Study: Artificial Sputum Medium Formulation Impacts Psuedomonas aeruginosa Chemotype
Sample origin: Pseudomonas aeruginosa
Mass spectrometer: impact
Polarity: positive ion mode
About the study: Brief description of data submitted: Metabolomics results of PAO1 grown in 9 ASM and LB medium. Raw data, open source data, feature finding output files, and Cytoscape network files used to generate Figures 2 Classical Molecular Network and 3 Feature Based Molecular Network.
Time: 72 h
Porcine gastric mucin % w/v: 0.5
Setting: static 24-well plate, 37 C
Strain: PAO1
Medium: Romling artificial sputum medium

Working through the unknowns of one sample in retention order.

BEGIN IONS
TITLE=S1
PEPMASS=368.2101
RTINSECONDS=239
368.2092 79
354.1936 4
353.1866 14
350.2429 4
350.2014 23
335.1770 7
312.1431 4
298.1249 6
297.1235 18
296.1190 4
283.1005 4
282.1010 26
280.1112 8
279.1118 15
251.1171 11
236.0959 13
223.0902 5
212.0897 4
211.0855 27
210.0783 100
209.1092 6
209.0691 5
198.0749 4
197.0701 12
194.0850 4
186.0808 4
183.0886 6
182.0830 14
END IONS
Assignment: Precursor loses H2O to 350.2014. Ranked ion formulas (unconfirmed): C16H34NO6S+ (score 0.09, explains 81%).

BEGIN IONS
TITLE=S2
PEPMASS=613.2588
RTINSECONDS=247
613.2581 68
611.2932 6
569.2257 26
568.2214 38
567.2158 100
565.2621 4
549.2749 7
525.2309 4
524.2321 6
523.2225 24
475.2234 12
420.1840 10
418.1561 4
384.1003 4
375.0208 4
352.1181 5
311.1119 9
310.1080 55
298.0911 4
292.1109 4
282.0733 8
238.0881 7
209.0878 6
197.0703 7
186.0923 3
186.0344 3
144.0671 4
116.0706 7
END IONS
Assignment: Precursor loses C2H6O to 567.2158. By mass alone: 116.0706 C5H10NO2+.

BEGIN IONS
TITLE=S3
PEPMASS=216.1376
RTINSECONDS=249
216.1375 91 precursor
185.0786 4
172.0749 12 C11H10NO+ (loss of C3H8)
160.0717 15
159.0671 100
145.0786 3
142.9526 6
132.9599 3
116.9269 4
114.9471 7
98.9746 5
END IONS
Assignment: Tentatively Pseudane V, CCCCCc1cc(=O)c2ccccc2[nH]1 (C14H17NO, [M+H]+). Likely class: Quinolines and derivatives. This scan alone may not settle the call.
Structure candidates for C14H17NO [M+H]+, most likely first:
  0.55 Pseudane V, CCCCCc1cc(=O)c2ccccc2[nH]1
  0.07 2-isopentylquinoline-4-one, CC(C)CCc1cc(=O)c2ccccc2[nH]1
  0.38 not listed

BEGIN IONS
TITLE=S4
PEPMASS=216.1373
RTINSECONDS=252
216.1368 100 precursor
173.0815 3
172.0757 7 C11H10NO+ (loss of C3H8)
160.0706 10
159.0674 80
158.0631 3
142.9527 5
132.9582 3
130.0644 4 C9H8N+ (loss of C5H10O)
END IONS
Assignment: Tentatively Pseudane V, CCCCCc1cc(=O)c2ccccc2[nH]1 (C14H17NO, [M+H]+). Likely class: Quinolines and derivatives. This scan alone may not settle the call.
Structure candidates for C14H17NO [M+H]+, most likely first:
  0.54 Pseudane V, CCCCCc1cc(=O)c2ccccc2[nH]1
  0.07 2-isopentylquinoline-4-one, CC(C)CCc1cc(=O)c2ccccc2[nH]1
  0.39 not listed

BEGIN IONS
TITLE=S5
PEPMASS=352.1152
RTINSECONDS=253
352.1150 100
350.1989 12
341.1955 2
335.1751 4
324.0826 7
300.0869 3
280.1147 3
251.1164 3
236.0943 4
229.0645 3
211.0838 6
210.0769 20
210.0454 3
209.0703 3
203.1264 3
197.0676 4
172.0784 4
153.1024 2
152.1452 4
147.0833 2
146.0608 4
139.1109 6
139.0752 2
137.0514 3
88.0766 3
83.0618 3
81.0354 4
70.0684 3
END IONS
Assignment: Tentative composition C18H19NNaO5+. This scan alone may not settle the call.

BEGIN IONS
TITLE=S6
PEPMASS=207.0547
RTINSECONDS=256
197.0717 8
180.0664 21
179.0590 100 C12H7N2+ (loss of CO)
174.0772 6
167.0094 6
153.0424 7
153.0189 5
152.0518 11
150.0654 6
147.0892 6
147.0242 6
131.0821 7
130.9870 6
116.9829 6
82.0647 6
73.0126 7
END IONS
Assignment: Tentatively phenazine-1-carboxylic acid, O=C(O)c1cccc2nc3ccccc3nc12 (C13H8N2O2, [M+H-H2O]+). Likely class: Diazanaphthalenes. This scan alone may not settle the call.
Structure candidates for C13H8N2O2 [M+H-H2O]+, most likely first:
  0.63 phenazine-1-carboxylic acid, O=C(O)c1cccc2nc3ccccc3nc12
  0.09 phenazin-1-yl formate, O=COc1cccc2nc3ccccc3nc12
  0.28 not listed

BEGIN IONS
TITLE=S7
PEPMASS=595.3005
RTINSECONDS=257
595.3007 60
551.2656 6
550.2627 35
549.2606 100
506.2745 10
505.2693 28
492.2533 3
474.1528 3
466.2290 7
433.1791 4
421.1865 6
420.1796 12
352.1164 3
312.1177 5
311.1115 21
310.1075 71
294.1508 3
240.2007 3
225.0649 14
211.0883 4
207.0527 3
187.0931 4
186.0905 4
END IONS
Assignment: Precursor loses C2H6O to 549.2606. Ranked ion formulas (unconfirmed): C33H43N2O8+ (score 0.21, explains 94%).

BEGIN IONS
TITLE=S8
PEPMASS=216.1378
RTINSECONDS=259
216.1377 100 precursor
173.0813 3
172.0752 8 C11H10NO+ (loss of C3H8)
160.0721 12
159.0680 84
158.0616 3
130.0648 4 C9H8N+ (loss of C5H10O)
END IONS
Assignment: Tentatively Pseudane V, CCCCCc1cc(=O)c2ccccc2[nH]1 (C14H17NO, [M+H]+). Likely class: Quinolines and derivatives.
Structure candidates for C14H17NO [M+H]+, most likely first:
  0.55 Pseudane V, CCCCCc1cc(=O)c2ccccc2[nH]1
  0.10 2-isopentylquinoline-4-one, CC(C)CCc1cc(=O)c2ccccc2[nH]1
  0.35 not listed

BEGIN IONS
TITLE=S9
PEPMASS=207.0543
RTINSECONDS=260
207.0522 9
197.0704 9
180.0651 18
179.0610 100 C12H7N2+ (loss of CO)
154.0475 4
153.0467 10
152.0498 17 C11H6N+ (loss of C2HNO)
130.0376 3
106.9653 3
105.0620 6
99.0246 3
END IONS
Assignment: Tentatively phenazine-1-carboxylic acid, O=C(O)c1cccc2nc3ccccc3nc12 (C13H8N2O2, [M+H-H2O]+). This scan alone may not settle the call.
Structure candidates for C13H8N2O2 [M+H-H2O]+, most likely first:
  0.62 phenazine-1-carboxylic acid, O=C(O)c1cccc2nc3ccccc3nc12
  0.09 phenazin-1-yl formate, O=COc1cccc2nc3ccccc3nc12
  0.29 not listed

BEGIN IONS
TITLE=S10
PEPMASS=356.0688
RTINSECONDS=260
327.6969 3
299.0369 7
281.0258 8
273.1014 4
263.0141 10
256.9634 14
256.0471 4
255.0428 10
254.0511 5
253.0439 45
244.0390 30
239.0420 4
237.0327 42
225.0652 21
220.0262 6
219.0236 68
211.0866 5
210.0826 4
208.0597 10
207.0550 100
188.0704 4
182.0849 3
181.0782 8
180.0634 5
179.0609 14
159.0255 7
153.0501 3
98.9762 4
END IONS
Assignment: Ranked ion formulas (unconfirmed): C17H14N3O4S+ (score 0.69, explains 93%); C10H19N3O7PS+ (score 0.24, explains 100%). The first would be C17H13N3O4S as [M+H]+. Assuming C17H14N3O4S+: fragments: 299.0369 C16H11O4S+, 281.0258 C16H9O3S+, 253.0439 C14H9N2OS+, 237.0327 C10H9N2O3S+, 225.0652 C13H9N2O2+, 219.0236 C10H7N2O2S+, 211.0866 C13H11N2O+, 207.0550 C13H7N2O+, 188.0704 C11H10NO2+, 179.0609 C12H7N2+, 159.0255 C10H7S+.

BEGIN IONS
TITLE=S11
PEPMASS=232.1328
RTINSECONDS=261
232.1324 87 precursor
210.0813 3
200.1068 3
187.0935 7
186.0915 20 C12H12NO+ (loss of C2H6O)
175.0641 9
173.0823 6
172.0761 23 C11H10NO+ (loss of C3H8O)
163.0575 4
162.0551 27 C9H8NO2+ (loss of C5H10)
160.0739 10
159.0677 100
158.0603 6 C10H8NO+ (loss of C4H10O)
144.0441 13 C9H6NO+ (loss of C5H12O)
130.0649 6 C9H8N+
120.0441 3
END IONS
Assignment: Tentatively 1-hydroxy-2-pentylquinolin-4-one, CCCCCc1cc(=O)c2ccccc2n1O (C14H17NO2, [M+H]+). Likely class: Quinolines and derivatives.
Structure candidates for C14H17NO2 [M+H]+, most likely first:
  0.58 1-hydroxy-2-pentylquinolin-4-one, CCCCCc1cc(=O)c2ccccc2n1O
  0.42 not listed

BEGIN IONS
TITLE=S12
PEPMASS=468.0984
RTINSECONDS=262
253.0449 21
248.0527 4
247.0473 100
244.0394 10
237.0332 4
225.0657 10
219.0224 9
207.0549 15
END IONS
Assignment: Ranked ion formulas (unconfirmed): C20H24NO8P2+ (score 0.09, explains 97%).

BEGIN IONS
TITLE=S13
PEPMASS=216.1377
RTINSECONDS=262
216.1374 96 precursor
173.0839 3
172.0757 13 C11H10NO+ (loss of C3H8)
160.0732 13
159.0671 100
145.0757 7
132.9595 3
END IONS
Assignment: Tentatively Pseudane V, CCCCCc1cc(=O)c2ccccc2[nH]1 (C14H17NO, [M+H]+). Likely class: Quinolines and derivatives.
Structure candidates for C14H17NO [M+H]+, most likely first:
  0.54 Pseudane V, CCCCCc1cc(=O)c2ccccc2[nH]1
  0.10 2-isopentylquinoline-4-one, CC(C)CCc1cc(=O)c2ccccc2[nH]1
  0.36 not listed

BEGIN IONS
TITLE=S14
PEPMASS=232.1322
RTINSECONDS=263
232.1326 68 precursor
187.0935 4
186.0900 34 C12H12NO+ (loss of C2H6O)
176.0658 3
175.0628 6
173.0820 8
172.0751 21 C11H10NO+ (loss of C3H8O)
162.0546 28 C9H8NO2+ (loss of C5H10)
160.0698 8
159.0676 100
158.0595 11 C10H8NO+ (loss of C4H10O)
144.0445 13 C9H6NO+ (loss of C5H12O)
130.0669 4
END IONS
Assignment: Tentatively 1-hydroxy-2-pentylquinolin-4-one, CCCCCc1cc(=O)c2ccccc2n1O (C14H17NO2, [M+H]+).
Structure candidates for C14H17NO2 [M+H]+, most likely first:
  0.59 1-hydroxy-2-pentylquinolin-4-one, CCCCCc1cc(=O)c2ccccc2n1O
  0.41 not listed

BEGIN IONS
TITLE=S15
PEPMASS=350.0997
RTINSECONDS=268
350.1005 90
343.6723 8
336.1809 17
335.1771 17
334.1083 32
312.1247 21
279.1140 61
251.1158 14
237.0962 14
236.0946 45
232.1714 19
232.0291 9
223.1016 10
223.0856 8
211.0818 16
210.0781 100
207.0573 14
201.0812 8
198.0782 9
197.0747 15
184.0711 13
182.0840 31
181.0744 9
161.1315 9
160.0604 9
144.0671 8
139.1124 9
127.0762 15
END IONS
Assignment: Tentative composition C18H17NNaO5+. This scan alone may not settle the call.

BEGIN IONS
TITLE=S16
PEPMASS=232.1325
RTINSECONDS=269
232.1330 68 precursor
187.0952 5
186.0908 37 C12H12NO+ (loss of C2H6O)
175.0628 8
173.0807 4
172.0750 21 C11H10NO+ (loss of C3H8O)
162.0549 23 C9H8NO2+ (loss of C5H10)
160.0708 10
159.0679 100
158.0604 13 C10H8NO+ (loss of C4H10O)
144.0440 14 C9H6NO+ (loss of C5H12O)
130.0655 5 C9H8N+
END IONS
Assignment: Tentatively 1-hydroxy-2-pentylquinolin-4-one, CCCCCc1cc(=O)c2ccccc2n1O (C14H17NO2, [M+H]+). Likely class: Quinolines and derivatives.
Structure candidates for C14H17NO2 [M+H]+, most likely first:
  0.59 1-hydroxy-2-pentylquinolin-4-one, CCCCCc1cc(=O)c2ccccc2n1O
  0.41 not listed

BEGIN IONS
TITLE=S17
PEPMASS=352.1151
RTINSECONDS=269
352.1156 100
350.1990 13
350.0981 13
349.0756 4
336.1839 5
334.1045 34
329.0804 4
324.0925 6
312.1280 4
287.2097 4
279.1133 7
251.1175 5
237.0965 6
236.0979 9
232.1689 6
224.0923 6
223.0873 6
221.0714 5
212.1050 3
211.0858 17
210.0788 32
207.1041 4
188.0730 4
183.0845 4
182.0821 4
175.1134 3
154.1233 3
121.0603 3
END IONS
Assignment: Tentative composition C20H18NO5+. This scan alone may not settle the call.

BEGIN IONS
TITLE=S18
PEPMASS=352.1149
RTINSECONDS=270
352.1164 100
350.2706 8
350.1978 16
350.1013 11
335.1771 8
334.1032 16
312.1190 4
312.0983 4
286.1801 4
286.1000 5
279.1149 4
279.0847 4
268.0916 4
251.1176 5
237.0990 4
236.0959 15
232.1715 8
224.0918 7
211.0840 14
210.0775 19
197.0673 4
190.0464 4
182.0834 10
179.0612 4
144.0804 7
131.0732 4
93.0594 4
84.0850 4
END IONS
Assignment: Tentative composition C20H18NO5+. This scan alone may not settle the call.

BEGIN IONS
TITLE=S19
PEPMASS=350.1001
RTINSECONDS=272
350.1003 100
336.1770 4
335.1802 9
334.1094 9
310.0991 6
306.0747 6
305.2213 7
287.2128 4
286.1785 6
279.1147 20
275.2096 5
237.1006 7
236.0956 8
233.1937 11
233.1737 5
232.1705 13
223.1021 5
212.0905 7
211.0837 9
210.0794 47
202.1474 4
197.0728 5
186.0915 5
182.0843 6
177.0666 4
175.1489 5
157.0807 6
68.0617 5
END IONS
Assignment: Tentative composition C18H17NNaO5+. This scan alone may not settle the call.
